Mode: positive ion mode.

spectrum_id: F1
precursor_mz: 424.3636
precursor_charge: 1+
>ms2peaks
57.070,13  71.086,11
87.045,10  89.060,999
90.063,20  133.086,719
134.089,15  151.097,57(C6H15O4+)
177.112,60  195.123,59(C8H19O5+)
239.149,196(C10H23O6+)  370.797,10
399.062,11
-> [M+NH4]+ of C22H46O6; probably Laureth-5, CCCCCCCCCCCCOCCOCCOCCOCCOCCO or a near isomer. Class: Organooxygen compounds. (p = 0.78). RT 383 s.
Chance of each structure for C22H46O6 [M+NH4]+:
Laureth-5, CCCCCCCCCCCCOCCOCCOCCOCCOCCO: 0.49
CCCCCCCCCCC(C)OCCOCCOCCOCCOCCO: 0.17
CCCCCCCCCC(CC)OCCOCCOCCOCCOCCO: 0.09
CCCCCCCC(CCCC)OCCOCCOCCOCCOCCO: 0.04
none of these: 0.21

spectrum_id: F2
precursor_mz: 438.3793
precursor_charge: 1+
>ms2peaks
57.070,16  71.086,22
85.101,19  89.060,999
97.065,26  99.044,19
107.070,19  112.855,16
133.086,718  134.089,23
151.097,54(C6H15O4+)  175.043,27
177.112,85  195.123,31
239.149,221(C10H23O6+)
-> C23H52NO6+; most likely C23H48O6 as [M+NH4]+. No structure assigned. Class: Organooxygen compounds. (p = 0.88). RT 409 s.
Chance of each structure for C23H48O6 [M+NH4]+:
2-[2-[2-[2-(2-tridecoxyethoxy)ethoxy]ethoxy]ethoxy]ethanol, CCCCCCCCCCCCCOCCOCCOCCOCCOCCO: 0.20
CCCCCCCCCCCC(C)OCCOCCOCCOCCOCCO (in silico): 0.11
none of these: 0.69

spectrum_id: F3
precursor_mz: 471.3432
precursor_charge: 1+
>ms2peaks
136.076,23  149.097,44(C10H13O+)
151.112,27  176.107,101(C11H14NO+)
178.123,345(C11H16NO+)  179.126,19
204.102,35  206.118,21
222.113,111(C12H16NO3+)  224.128,26
240.123,39  249.095,15
250.108,999(C13H16NO4+)  251.111,78
268.118,74  324.182,17
-> Ion formula probably C25H47N2O6+. This ion alone may not settle the call. (p = 0.67). RT 417 s.

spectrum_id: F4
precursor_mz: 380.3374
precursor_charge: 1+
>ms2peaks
57.070,10  71.086,15
89.060,999  90.063,75
107.071,72(C4H11O3+)  107.967,12
133.086,540  134.090,66
151.097,95(C6H15O4+)  152.101,15
177.113,66  178.116,14
195.123,449(C8H19O5+)  196.127,82
-> [M+NH4]+ of C20H42O5; a weak lead is 3,6,9,12-Tetraoxatetracosan-1-ol, CCCCCCCCCCCCOCCOCCOCCOCCO or something close to it. (p = 0.69). RT 385 s.
Chance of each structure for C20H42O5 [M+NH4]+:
3,6,9,12-Tetraoxatetracosan-1-ol, CCCCCCCCCCCCOCCOCCOCCOCCO: 0.69
2-[2-[2-(2-dodecan-2-yloxyethoxy)ethoxy]ethoxy]ethanol, CCCCCCCCCCC(C)OCCOCCOCCOCCO: 0.09
2-[2-[2-(2-dodecan-3-yloxyethoxy)ethoxy]ethoxy]ethanol, CCCCCCCCCC(CC)OCCOCCOCCOCCO: 0.06
none of these: 0.16

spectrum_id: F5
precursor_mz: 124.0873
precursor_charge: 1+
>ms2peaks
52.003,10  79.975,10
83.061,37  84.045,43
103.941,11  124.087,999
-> Composition C6H10N3+; not identified further. This scan alone may not settle the call. RT 407 s.

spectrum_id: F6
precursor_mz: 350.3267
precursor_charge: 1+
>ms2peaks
57.070,19  71.086,16
81.070,13  89.060,999
90.063,80  95.085,12
107.071,49(C4H11O3+)  109.101,17
133.086,149  134.090,15
151.097,713(C6H15O4+)  152.100,85
-> [M+NH4]+ of C19H40O4; a weak lead is 2-[2-(2-tridecoxyethoxy)ethoxy]ethanol, CCCCCCCCCCCCCOCCOCCOCCO or something close to it. Class: Organooxygen compounds. (p = 0.50). RT 407 s.
Chance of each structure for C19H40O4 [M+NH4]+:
2-[2-(2-tridecoxyethoxy)ethoxy]ethanol, CCCCCCCCCCCCCOCCOCCOCCO: 0.50
2-[2-(2-tridecan-2-yloxyethoxy)ethoxy]ethanol, CCCCCCCCCCCC(C)OCCOCCOCCO: 0.09
none of these: 0.41

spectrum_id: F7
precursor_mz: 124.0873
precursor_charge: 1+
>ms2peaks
83.061,20(C4H7N2+)  84.045,37
107.061,21(C6H7N2+)  124.087,999(precursor)
-> Composition C6H10N3+; not identified further. Class: Diazines. (p = 1.00). RT 391 s.

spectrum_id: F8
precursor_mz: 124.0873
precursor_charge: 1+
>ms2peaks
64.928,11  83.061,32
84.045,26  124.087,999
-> Ion formula probably C6H10N3+. RT 402 s.

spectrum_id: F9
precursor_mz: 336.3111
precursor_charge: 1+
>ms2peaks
57.070,19  71.086,15
89.060,999  90.063,22
107.070,53(C4H11O3+)  108.010,14
110.070,13  121.102,14
133.086,161  151.097,798(C6H15O4+)
152.100,27  181.106,14
224.146,16  305.103,17
-> [M+NH4]+ of C18H38O4; probably Triethylene Glycol Monododecyl Ether, CCCCCCCCCCCCOCCOCCOCCO or a near isomer. Class: Organooxygen compounds. (p = 0.78). RT 384 s.
Chance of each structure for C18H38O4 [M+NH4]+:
Triethylene Glycol Monododecyl Ether, CCCCCCCCCCCCOCCOCCOCCO: 0.78
2-[2-(2-dodecan-2-yloxyethoxy)ethoxy]ethanol, CCCCCCCCCCC(C)OCCOCCOCCO: 0.05
2-[2-(2-dodecan-3-yloxyethoxy)ethoxy]ethanol, CCCCCCCCCC(CC)OCCOCCOCCO: 0.04
none of these: 0.13

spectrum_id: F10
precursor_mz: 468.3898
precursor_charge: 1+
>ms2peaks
87.044,13  89.060,999
90.063,64  133.086,607
134.090,63  177.113,106
195.123,28  239.149,26
283.176,64(C12H27O7+)  284.179,13
-> C24H54NO7+; most likely C24H50O7 as [M+NH4]+. No structure assigned. Class: Organooxygen compounds. (p = 0.82). RT 383 s.
Chance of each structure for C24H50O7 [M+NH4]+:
Hexaethylene glycol monododecyl ether, CCCCCCCCCCCCOCCOCCOCCOCCOCCOCCO: 0.19
CCCCCCCCCCC(C)OCCOCCOCCOCCOCCOCCO (in silico): 0.06
CCCCCCCC(CCCC)OCCOCCOCCOCCOCCOCCO: 0.06
CCCCCCCCCC(CC)OCCOCCOCCOCCOCCOCCO (in silico): 0.03
none of these: 0.66

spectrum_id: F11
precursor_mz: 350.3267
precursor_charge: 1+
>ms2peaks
57.070,26  71.086,28
85.101,24  89.060,999
90.063,14  97.065,17
107.070,64(C4H11O3+)  133.086,186
134.090,11  151.097,799(C6H15O4+)
152.100,31  192.134,11
-> [M+NH4]+ of C19H40O4; a weak lead is 2-[2-(2-tridecoxyethoxy)ethoxy]ethanol, CCCCCCCCCCCCCOCCOCCOCCO or something close to it. Class: Organooxygen compounds. (p = 0.50). RT 406 s.
Chance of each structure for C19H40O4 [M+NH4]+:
2-[2-(2-tridecoxyethoxy)ethoxy]ethanol, CCCCCCCCCCCCCOCCOCCOCCO: 0.50
2-[2-(2-tridecan-2-yloxyethoxy)ethoxy]ethanol, CCCCCCCCCCCC(C)OCCOCCOCCO: 0.09
none of these: 0.41

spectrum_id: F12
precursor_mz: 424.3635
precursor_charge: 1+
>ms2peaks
57.070,18  71.086,15
87.045,13  89.060,999
90.063,64  107.071,16
133.086,643  134.090,75
151.097,50(C6H15O4+)  177.113,71
178.116,16  195.124,36
239.149,160(C10H23O6+)  240.152,34
-> [M+NH4]+ of C22H46O6; probably Laureth-5, CCCCCCCCCCCCOCCOCCOCCOCCOCCO or a near isomer. Class: Organooxygen compounds. (p = 0.78). RT 383 s.
Chance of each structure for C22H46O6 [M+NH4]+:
Laureth-5, CCCCCCCCCCCCOCCOCCOCCOCCOCCO: 0.49
CCCCCCCCCCC(C)OCCOCCOCCOCCOCCO: 0.17
CCCCCCCCCC(CC)OCCOCCOCCOCCOCCO: 0.09
CCCCCCCC(CCCC)OCCOCCOCCOCCOCCO: 0.04
none of these: 0.21

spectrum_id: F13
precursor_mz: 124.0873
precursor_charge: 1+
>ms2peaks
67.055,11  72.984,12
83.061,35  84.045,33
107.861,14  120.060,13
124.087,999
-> Composition C6H10N3+; not identified further. This scan alone may not settle the call. RT 412 s.

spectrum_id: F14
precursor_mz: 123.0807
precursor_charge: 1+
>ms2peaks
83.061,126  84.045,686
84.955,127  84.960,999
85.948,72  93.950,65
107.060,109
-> Composition C8H11O+; not identified further. This scan alone may not settle the call. Some main peaks are unassigned, so the spectrum may be mixed. RT 404 s.

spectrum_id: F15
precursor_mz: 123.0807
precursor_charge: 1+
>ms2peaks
64.891,16  81.070,42(C6H9+)
95.086,25(C7H11+)  109.852,17
123.081,999(precursor)
-> C8H11O+; most likely C8H10O as [M+H]+. No structure assigned. (p = 0.72). RT 398 s.
Chance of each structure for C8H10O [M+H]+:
1-methylbicyclo[2.2.1]hept-5-en-2-one, CC12C=CC(CC1=O)C2: 0.15
2,5-dimethyl-4-methylidenecyclopent-2-en-1-one, C=C1C=C(C)C(=O)C1C: 0.05
bicyclo[4.2.0]oct-2-en-7-one, O=C1CC2C=CCCC12: 0.04
none of these: 0.76

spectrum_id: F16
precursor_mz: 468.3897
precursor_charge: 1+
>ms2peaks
57.070,14  71.086,15
73.065,11  87.044,25
89.060,999  90.063,22
133.086,630  134.090,18
151.096,20  177.113,104
195.123,28  239.149,32
283.175,59(C12H27O7+)
-> C24H54NO7+; most likely C24H50O7 as [M+NH4]+. No structure assigned. Class: Organooxygen compounds. (p = 0.89). RT 382 s.
Chance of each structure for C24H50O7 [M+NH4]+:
Hexaethylene glycol monododecyl ether, CCCCCCCCCCCCOCCOCCOCCOCCOCCOCCO: 0.15
CCCCCCCCCCC(C)OCCOCCOCCOCCOCCOCCO (in silico): 0.05
CCCCCCCC(CCCC)OCCOCCOCCOCCOCCOCCO: 0.04
none of these: 0.76

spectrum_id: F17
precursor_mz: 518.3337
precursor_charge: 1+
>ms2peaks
99.044,83(C5H7O2+)  153.054,84(C8H9O3+)
161.060,138(C10H9O2+)  163.076,531(C10H11O2+)
164.079,70  171.066,65(C8H11O4+)
179.070,105(C10H11O3+)  181.050,999(C9H9O4+)
181.086,190(C10H13O3+)  183.065,150(C9H11O4+)
191.071,86(C11H11O3+)  207.066,555(C11H11O4+)
209.081,648(C11H13O4+)  210.084,74
225.076,264(C11H13O5+)  227.128,469(C12H19O4+)
235.061,281(C12H11O5+)  235.134,86(C14H19O3+)
239.128,541(C13H19O4+)  251.091,108
253.071,738(C12H13O6+)  254.075,65
263.129,163(C15H19O4+)  269.103,99(C13H17O6+)
279.087,103(C14H15O6+)  291.121,64
297.097,355  427.233,103
-> C26H48NO9+; most likely C26H44O9 as [M+NH4]+. No structure assigned. (p = 0.80). RT 387 s.

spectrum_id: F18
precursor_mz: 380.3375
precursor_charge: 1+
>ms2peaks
57.070,30  71.086,21
85.101,14  89.060,999
107.070,68(C4H11O3+)  133.086,523
151.097,106(C6H15O4+)  177.113,64
195.123,494(C8H19O5+)  196.126,31
250.175,14  365.654,16
-> [M+NH4]+ of C20H42O5; a weak lead is 3,6,9,12-Tetraoxatetracosan-1-ol, CCCCCCCCCCCCOCCOCCOCCOCCO or something close to it. Class: Organooxygen compounds. (p = 0.69). RT 384 s.
Chance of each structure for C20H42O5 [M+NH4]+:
3,6,9,12-Tetraoxatetracosan-1-ol, CCCCCCCCCCCCOCCOCCOCCOCCO: 0.69
2-[2-[2-(2-dodecan-2-yloxyethoxy)ethoxy]ethoxy]ethanol, CCCCCCCCCCC(C)OCCOCCOCCOCCO: 0.09
2-[2-[2-(2-dodecan-3-yloxyethoxy)ethoxy]ethoxy]ethanol, CCCCCCCCCC(CC)OCCOCCOCCOCCO: 0.06
none of these: 0.16

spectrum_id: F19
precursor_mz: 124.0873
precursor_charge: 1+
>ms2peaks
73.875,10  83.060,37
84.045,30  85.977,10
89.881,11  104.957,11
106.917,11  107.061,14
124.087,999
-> Composition C6H10N3+; not identified further. This scan alone may not settle the call. RT 417 s.

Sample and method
Source: Homo sapiens
Instrument: Q Exactive
Study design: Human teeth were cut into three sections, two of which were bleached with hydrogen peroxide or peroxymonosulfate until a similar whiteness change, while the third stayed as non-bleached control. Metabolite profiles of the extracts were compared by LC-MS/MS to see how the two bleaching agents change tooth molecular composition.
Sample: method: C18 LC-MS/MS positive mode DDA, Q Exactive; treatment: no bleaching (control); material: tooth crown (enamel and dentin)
Study: phase 3 300 human teeth samples
Accession: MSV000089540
